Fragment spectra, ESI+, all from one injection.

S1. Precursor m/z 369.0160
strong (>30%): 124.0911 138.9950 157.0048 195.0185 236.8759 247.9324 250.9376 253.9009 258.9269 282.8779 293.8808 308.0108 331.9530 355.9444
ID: Ion formula probably C12H16KN2O5P2+. A better scan would help confirm this. Much of the strong signal is not assigned to this ion. Retention time: 12.6 min.

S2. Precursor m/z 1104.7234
strong (>30%): 682.6324 [C42H85NO3P+] 683.6329
medium (5-30%): 300.2978 301.2910 [C22H37+] 664.6202 665.6184 684.6412 [C42H87NO3P+]
weak (<5%): 685.6589
ID: Tentatively MIPC-D (C24), CCCCCCCCCCCCCCCCCCCCCC(O)C(O)C(=O)NC(COP(=O)(O)OC1C(O)C(O)C(O)C(O)C1OC1OC(CO)C(O)C(O)C1O)C(O)C(O)CCCCCCCCCCCCCC or a related isomer (C54H106NO19P, [M+H]+). Confidence 0.51. Retention time: 12.4 min.
Possible structures for C54H106NO19P [M+H]+ (probability): MIPC-D (C24), CCCCCCCCCCCCCCCCCCCCCC(O)C(O)C(=O)NC(COP(=O)(O)OC1C(O)C(O)C(O)C(O)C1OC1OC(CO)C(O)C(O)C1O)C(O)C(O)CCCCCCCCCCCCCC (0.10); none of these (0.90)

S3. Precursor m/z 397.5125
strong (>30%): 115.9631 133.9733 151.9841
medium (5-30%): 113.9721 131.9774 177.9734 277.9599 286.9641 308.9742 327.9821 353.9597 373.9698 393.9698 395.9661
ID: Reads as inorganic or metal-containing ion. Confidence 0.80. Retention time: 12.9 min.

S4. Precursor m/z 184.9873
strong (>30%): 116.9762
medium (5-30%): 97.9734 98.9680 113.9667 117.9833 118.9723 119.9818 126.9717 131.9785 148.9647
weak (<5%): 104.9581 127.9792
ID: Reads as inorganic or metal-containing ion. Confidence 0.80. Retention time: 12.4 min.

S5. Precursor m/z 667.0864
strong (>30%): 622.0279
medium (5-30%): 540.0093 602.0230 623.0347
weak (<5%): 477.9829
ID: Unassigned. Retention time: 13.2 min.

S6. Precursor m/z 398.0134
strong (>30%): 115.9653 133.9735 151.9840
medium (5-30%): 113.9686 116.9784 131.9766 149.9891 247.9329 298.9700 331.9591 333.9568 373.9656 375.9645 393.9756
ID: Reads as inorganic or metal-containing ion. A better scan would help confirm this. Confidence 0.66. Retention time: 12.9 min.

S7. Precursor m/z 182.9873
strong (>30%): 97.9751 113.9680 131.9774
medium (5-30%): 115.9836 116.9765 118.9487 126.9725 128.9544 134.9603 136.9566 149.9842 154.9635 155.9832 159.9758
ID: Reads as inorganic or metal-containing ion. Confidence 0.80. Retention time: 12.6 min.

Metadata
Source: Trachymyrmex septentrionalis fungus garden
MS platform: maXis
Sample metadata: extract: dichloromethane:methanol 2:1; time: day 0; material: fungus garden; treatment: PBS control
Project: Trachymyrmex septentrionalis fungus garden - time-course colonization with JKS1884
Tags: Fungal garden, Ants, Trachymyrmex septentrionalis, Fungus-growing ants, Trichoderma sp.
